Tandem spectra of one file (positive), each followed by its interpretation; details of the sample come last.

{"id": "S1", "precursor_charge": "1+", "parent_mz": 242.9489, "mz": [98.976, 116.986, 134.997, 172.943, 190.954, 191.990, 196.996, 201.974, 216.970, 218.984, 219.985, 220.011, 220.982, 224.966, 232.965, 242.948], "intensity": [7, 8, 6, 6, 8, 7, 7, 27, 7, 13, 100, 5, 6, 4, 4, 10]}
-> Reads as inorganic or metal-containing ion. Retention 0.3 min.

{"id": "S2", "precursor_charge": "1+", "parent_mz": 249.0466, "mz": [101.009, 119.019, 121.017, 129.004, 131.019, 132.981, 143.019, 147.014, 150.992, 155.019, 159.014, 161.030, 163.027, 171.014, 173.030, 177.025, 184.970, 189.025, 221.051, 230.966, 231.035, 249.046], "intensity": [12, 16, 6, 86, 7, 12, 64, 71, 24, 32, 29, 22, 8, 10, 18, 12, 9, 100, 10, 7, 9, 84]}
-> Precursor loses CO to 221.051, C2H4O2 to 189.025. No formula scored well. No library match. Retention 0.4 min.

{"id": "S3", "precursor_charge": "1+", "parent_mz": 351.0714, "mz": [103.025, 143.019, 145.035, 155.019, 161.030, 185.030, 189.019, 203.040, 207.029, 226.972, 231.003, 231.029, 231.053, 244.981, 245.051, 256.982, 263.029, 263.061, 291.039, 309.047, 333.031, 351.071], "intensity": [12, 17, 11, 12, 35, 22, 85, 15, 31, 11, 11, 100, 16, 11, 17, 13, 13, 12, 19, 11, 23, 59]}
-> Tentative composition C16H15O9+. Retention 0.5 min.
Peak assignments: 143.019 = C2H7O7+; 155.019 = C3H7O7+; 185.030 = C4H9O8+; 207.029 = C10H7O5+; 231.029 = C12H7O5+; 351.071 = C16H15O9+ (precursor)

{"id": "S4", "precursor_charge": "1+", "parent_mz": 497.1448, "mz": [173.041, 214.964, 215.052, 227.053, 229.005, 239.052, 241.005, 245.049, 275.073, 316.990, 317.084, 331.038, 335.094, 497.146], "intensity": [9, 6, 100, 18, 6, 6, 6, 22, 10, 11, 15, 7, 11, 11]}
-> Precursor loses C6H10O5 to 335.094, C6H12O6 to 317.084. No formula scored well. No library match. Retention 0.5 min.

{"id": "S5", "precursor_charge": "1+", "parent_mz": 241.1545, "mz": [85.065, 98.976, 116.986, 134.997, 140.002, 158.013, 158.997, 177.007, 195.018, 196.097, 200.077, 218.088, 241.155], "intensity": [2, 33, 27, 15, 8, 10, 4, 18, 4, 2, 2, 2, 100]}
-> Tentative composition C12H21N2O3+. The call may need more than this one scan. Some main peaks are unassigned, so the spectrum may be mixed. Retention 0.6 min.

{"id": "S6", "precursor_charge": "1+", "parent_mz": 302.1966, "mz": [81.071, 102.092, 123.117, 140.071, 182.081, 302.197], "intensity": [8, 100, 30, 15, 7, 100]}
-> Tentatively CC1(C)CC(OC(=O)CCC(=O)O)CC(C)(C)N1CCO (C15H27NO5, [M+H]+). Retention 1.1 min.
Structure candidates for C15H27NO5 [M+H]+, most likely first: CC1(C)CC(OC(=O)CCC(=O)O)CC(C)(C)N1CCO, p=0.63; CC1(C)CC(O)CC(C)(C)N1CCOC(=O)CCC(=O)O, p=0.05; CCON1C(C)(C)CC(OC(=O)CCC(=O)O)CC1(C)C, p=0.04; CC(O)N1C(C)(C)CC(OC(=O)CCC(=O)O)CC1(C)C, p=0.03; none of these, p=0.25
Peak assignments: 81.071 = C6H9+; 102.092 = C5H12NO+; 123.117 = C9H15+; 140.071 = C7H10NO2+; 302.197 = C15H28NO5+ (precursor)

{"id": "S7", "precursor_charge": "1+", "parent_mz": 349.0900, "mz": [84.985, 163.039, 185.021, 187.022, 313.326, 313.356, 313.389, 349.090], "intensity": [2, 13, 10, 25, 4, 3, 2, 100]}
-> [M+Na]+ of C15H18O8; a weak lead is Coumaroyl Hexoside, O=C(C=Cc1ccc(O)cc1)OC1OC(CO)C(O)C(O)C1O or something close to it. Another ion of the same compound would help confirm this. Retention 1.7 min.
Peak assignments: 163.039 = C9H7O3+; 185.021 = C9H6NaO3+; 187.022 = C5H8NaO6+; 349.090 = C15H18NaO8+ (precursor)

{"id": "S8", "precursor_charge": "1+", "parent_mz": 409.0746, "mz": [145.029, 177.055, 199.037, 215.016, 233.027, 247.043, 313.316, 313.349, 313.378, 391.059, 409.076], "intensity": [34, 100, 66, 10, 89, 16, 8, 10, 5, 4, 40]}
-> [M+Na]+ of C16H18O11, probably O-Feruloylgalactaric acid, COc1cc(C=CC(=O)OC(C(=O)O)C(O)C(O)C(O)C(=O)O)ccc1O. Likely class: Organooxygen compounds. Retention 1.8 min.
Structure candidates for C16H18O11 [M+Na]+, most likely first: O-Feruloylgalactaric acid, COc1cc(C=CC(=O)OC(C(=O)O)C(O)C(O)C(O)C(=O)O)ccc1O, p=0.83; none of these, p=0.17
Peak assignments: 145.029 = C9H5O2+; 177.055 = C10H9O3+ feruloyl acylium; 199.037 = C10H8NaO3+; 215.016 = C6H8NaO7+; 233.027 = C6H10NaO8+; 247.043 = C7H12NaO8+; 409.076 = C16H18NaO11+ (precursor)

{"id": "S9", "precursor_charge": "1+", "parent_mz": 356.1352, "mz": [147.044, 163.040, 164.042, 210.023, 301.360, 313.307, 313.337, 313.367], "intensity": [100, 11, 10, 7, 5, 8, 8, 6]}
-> No formula scored well. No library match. Retention 3.3 min.

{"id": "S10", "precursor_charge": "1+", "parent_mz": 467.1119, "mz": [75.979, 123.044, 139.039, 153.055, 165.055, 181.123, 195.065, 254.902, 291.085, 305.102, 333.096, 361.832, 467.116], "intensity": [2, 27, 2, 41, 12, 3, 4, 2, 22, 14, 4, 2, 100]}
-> Small ions: 123.044 C7H7O2+. Tentative formulas, best first: C20H23N2O9S+ 0.37. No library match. Retention 3.6 min.

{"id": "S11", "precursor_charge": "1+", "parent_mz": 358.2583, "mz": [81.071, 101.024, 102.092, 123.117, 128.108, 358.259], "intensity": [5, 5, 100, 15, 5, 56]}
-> Tentative composition C19H36NO5+. Retention 4.1 min.
Structure candidates for C19H35NO5 [M+H]+, most likely first: CCCCOC(=O)CCC(=O)OC1CC(C)(C)N(CCO)C(C)(C)C1 (in silico), p=0.12; none of these, p=0.88
Peak assignments: 81.071 = C6H9+; 101.024 = C4H5O3+; 102.092 = C5H12NO+; 123.117 = C9H15+; 128.108 = C7H14NO+; 358.259 = C19H36NO5+ (precursor)

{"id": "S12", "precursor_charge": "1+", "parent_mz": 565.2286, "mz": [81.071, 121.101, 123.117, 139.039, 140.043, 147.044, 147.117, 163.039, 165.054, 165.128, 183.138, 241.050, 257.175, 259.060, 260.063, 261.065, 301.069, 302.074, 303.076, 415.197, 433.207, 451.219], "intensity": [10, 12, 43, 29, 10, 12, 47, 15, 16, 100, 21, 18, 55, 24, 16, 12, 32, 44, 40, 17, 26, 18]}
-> Tentative composition C20H41N2O14S+. Another ion of the same compound would help confirm this. Retention 4.3 min.
Peak assignments: 81.071 = C6H9+; 121.101 = C9H13+; 123.117 = C9H15+; 139.039 = C7H7O3+; 147.044 = C9H7O2+; 147.117 = C11H15+; 163.039 = C9H7O3+; 165.054 = C9H9O3+; 165.128 = C11H17O+; 183.138 = C11H19O2+; 257.175 = C14H25O4+; 260.063 = C6H14NO10+; 261.065 = C7H17O8S+; 302.074 = C8H16NO11+; 303.076 = C9H19O9S+; 433.207 = C15H33N2O12+

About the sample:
Source: Psychotria insularum
MS platform: Q Exactive
Preparation in this study: Samples incubated with metal mix (500 uM or 1 mM iron) and analysed by LC-MS/MS on a Q Exactive.
Treatment: no metal added
Material: leaf extract
Study: 10142020 Fe binding compounds
Keywords: psychotria insularum, leaf extract, iron-binding, flavonol glycosides
